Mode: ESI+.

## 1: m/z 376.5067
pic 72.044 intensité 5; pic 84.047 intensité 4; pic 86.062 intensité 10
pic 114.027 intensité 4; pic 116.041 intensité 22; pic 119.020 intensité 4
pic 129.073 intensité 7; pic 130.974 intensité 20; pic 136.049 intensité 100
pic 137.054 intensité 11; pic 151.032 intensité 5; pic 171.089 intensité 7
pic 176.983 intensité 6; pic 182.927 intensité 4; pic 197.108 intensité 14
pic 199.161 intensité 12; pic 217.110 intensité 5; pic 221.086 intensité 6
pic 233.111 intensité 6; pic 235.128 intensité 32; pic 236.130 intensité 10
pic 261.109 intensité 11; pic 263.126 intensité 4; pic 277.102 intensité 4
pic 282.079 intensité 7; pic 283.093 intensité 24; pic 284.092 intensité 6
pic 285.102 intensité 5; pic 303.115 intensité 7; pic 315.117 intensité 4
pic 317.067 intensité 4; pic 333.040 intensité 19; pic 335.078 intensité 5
Reads as inorganic or metal-containing ion. A better scan would help confirm this. (p = 0.56). Observed at 1.6 min.

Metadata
Organism or sample type: Staphylococcus sp.
Acquired on: impact HD
Study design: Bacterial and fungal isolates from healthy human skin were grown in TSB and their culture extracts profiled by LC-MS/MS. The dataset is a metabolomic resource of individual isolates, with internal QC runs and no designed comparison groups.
Setting: human skin isolate
Medium: TSB
Extract: SPE HLB, 100% MeOH elution
Material: culture extract of skin isolate
Dataset: Human Skin Microbiome Isolates
